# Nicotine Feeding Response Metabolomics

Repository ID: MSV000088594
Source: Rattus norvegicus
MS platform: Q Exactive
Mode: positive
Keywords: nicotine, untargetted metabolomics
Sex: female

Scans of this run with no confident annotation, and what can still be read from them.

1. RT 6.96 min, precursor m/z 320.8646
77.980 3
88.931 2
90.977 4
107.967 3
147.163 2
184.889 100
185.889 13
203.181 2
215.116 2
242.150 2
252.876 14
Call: Likely inorganic or metal-containing ion.

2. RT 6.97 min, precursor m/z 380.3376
57.070 3
71.086 2
85.101 2
89.060 85
90.063 5
107.070 8 C4H11O3+
133.086 43
134.090 3
151.097 7 C6H15O4+
177.112 7
184.889 2
195.123 100 C8H19O5+
196.127 10
Call: [M+NH4]+ of C20H42O5; a weak lead is 3,6,9,12-Tetraoxatetracosan-1-ol, CCCCCCCCCCCCOCCOCCOCCOCCO or something close to it. Likely class: Organooxygen compounds.
Ranked candidates for C20H42O5 [M+NH4]+: 3,6,9,12-Tetraoxatetracosan-1-ol, CCCCCCCCCCCCOCCOCCOCCOCCO (69%); 2-[2-[2-(2-dodecan-2-yloxyethoxy)ethoxy]ethoxy]ethanol, CCCCCCCCCCC(C)OCCOCCOCCOCCO (9%); 2-[2-[2-(2-dodecan-3-yloxyethoxy)ethoxy]ethoxy]ethanol, CCCCCCCCCC(CC)OCCOCCOCCOCCO (6%); none of these (16%)

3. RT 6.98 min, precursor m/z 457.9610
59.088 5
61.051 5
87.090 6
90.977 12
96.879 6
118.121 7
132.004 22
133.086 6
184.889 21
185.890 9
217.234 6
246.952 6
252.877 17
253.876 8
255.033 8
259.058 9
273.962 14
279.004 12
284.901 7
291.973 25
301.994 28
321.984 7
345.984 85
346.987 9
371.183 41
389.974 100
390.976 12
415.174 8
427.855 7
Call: Likely inorganic or metal-containing ion.

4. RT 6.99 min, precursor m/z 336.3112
57.070 3
71.086 2
80.948 6
85.101 3
89.060 78
90.063 4
90.977 5
107.070 4
133.086 10
151.097 100 C6H15O4+
152.100 5
158.964 2
184.889 3
200.864 3
Call: Likely Triethylene Glycol Monododecyl Ether, CCCCCCCCCCCCOCCOCCOCCO or a close isomer (C18H38O4, [M+NH4]+). Likely class: Organooxygen compounds.
Ranked candidates for C18H38O4 [M+NH4]+: Triethylene Glycol Monododecyl Ether, CCCCCCCCCCCCOCCOCCOCCO (78%); 2-[2-(2-dodecan-2-yloxyethoxy)ethoxy]ethanol, CCCCCCCCCCC(C)OCCOCCOCCO (5%); 2-[2-(2-dodecan-3-yloxyethoxy)ethoxy]ethanol, CCCCCCCCCC(CC)OCCOCCOCCO (4%); none of these (13%)

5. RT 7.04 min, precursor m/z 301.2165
54.919 4
57.004 4
80.948 9
88.076 7
89.060 6
90.977 17
95.086 7 C7H11+
96.922 11
107.086 6 C8H11+
109.101 15 C8H13+
112.100 14
114.865 5
119.988 6
121.101 9 C9H13+
123.117 7 C9H15+
132.003 6
133.102 17 C10H13+
135.117 13 C10H15+
147.117 11 C11H15+
157.111 5
161.132 6 C12H17+
162.907 10
165.978 6
173.133 14 C13H17+
179.218 6
191.077 5
199.149 12 C15H19+
247.909 6
255.033 12
255.211 100 C19H27+ loss of CH2O2
256.214 22
283.206 14 C20H27O+ loss of H2O
301.217 60 precursor
Call: C20H29O2+; most likely C20H28O2 as [M+H]+. No structure assigned. Likely class: Prenol lipids.

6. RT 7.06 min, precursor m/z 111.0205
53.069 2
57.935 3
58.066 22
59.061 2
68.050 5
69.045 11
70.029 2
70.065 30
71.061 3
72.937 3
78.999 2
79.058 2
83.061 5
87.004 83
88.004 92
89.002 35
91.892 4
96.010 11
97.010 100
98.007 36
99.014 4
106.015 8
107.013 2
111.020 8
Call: No formula scored well. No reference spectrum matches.

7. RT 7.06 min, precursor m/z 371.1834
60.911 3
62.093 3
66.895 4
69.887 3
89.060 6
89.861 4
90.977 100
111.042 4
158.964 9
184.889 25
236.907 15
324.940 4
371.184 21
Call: Composition C20H28NaO5+; not identified further. Another ion of the same compound would help confirm this. Some main peaks are unassigned, so the spectrum may be mixed.

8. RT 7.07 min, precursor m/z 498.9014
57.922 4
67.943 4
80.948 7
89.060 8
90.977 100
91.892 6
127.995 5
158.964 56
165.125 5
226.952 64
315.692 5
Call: Likely salt cluster ion: C7H3O10F6Na6+.

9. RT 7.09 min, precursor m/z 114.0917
55.055 12 C4H7+ loss of C2H5NO
56.050 6 C3H6N+ loss of C3H6O
58.066 12 C3H8N+ loss of C3H4O
69.045 19
69.070 3
70.065 15 C4H8N+ loss of C2H4O
71.029 3
72.081 100 C4H10N+ loss of C2H2O
73.076 15
74.097 5
79.054 3
83.060 3
85.076 3
86.060 4
86.084 6
96.081 12 C6H10N+ loss of H2O
97.076 3
98.097 7
114.092 59 precursor
Call: C6H12NO+; most likely C6H11NO as [M+H]+. No structure assigned.
Ranked candidates for C6H11NO [M+H]+: Caprolactam, OC1=NCCCCC1 (47%); 3-iminohexan-2-one, CCCC(=N)C(C)=O (6%); none of these (47%)

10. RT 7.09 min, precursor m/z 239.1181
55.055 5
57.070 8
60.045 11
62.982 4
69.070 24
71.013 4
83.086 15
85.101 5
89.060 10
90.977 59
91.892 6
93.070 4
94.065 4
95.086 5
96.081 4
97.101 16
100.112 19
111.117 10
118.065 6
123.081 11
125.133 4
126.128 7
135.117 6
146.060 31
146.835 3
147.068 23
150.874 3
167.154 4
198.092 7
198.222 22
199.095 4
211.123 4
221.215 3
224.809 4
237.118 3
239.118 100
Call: Ion formula probably C15H15N2O+. The call may need more than this one scan.

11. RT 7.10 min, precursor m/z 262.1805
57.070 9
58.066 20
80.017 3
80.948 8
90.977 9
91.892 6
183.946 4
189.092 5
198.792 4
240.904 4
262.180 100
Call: Composition C16H24NO2+; not identified further. This scan alone may not settle the call.

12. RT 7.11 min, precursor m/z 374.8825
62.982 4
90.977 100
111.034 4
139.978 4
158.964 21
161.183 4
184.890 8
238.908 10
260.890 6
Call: Likely inorganic or metal-containing ion.

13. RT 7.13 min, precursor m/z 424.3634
71.086 10 C5H11+
78.048 5
82.945 5
89.060 100
90.977 21
91.891 10
116.942 5
132.056 5
132.888 5
133.086 66
172.028 6
177.112 6
184.890 9
195.124 8 C8H19O5+
207.063 9
227.981 5
239.149 53 C10H23O6+
242.848 7
281.136 15
297.297 5
309.132 7
315.692 5
323.831 5
327.141 6
351.185 6
357.148 35
365.194 68
365.717 6
366.198 11
412.241 6
Call: Likely Laureth-5, CCCCCCCCCCCCOCCOCCOCCOCCOCCO or a close isomer (C22H46O6, [M+NH4]+). Likely class: Organooxygen compounds.
Ranked candidates for C22H46O6 [M+NH4]+: Laureth-5, CCCCCCCCCCCCOCCOCCOCCOCCOCCO (24%); CCCCCCCCCCC(C)OCCOCCOCCOCCOCCO (14%); CCCCCCCCCC(CC)OCCOCCOCCOCCOCCO (11%); none of these (51%)

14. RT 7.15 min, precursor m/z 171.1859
72.045 6
72.081 11 C4H10N+ loss of C6H13N
86.097 5 C5H12N+ loss of C5H11N
89.071 9
100.112 100 C6H14N+ loss of C4H9N
101.116 7
113.108 3
128.144 7 C8H18N+ loss of C2H5N
130.061 8
131.082 5
149.941 3
171.186 10 precursor
Call: C10H23N2+; most likely C10H22N2 as [M+H]+. No structure assigned.

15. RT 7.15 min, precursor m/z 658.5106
71.008 2
87.044 6 C4H7O2+
89.060 100 C4H9O2+
90.063 6
91.892 3
100.139 3
107.070 3
130.086 3
133.086 61 C6H13O3+
134.090 4
177.113 15 C8H17O4+
221.139 5 C10H21O5+
315.147 3
358.124 3
436.288 3
459.281 12 C20H43O11+
Call: C33H72NO11+; most likely C33H68O11 as [M+NH4]+. No structure assigned. Likely class: Organooxygen compounds.
Ranked candidates for C33H68O11 [M+NH4]+: C13-Alcohol-10-ethoxylate, CCCCCCCCCCCCCOCCOCCOCCOCCOCCOCCOCCOCCOCCOCCO (23%); CCCCCCCCCCCC(C)OCCOCCOCCOCCOCCOCCOCCOCCOCCOCCO (20%); CC(C)CCCCCCCCCCOCCOCCOCCOCCOCCOCCOCCOCCOCCOCCO (5%); none of these (52%)

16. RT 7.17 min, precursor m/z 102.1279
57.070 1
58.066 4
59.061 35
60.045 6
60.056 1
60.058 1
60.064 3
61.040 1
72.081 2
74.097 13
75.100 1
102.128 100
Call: Composition C6H16N+; not identified further.
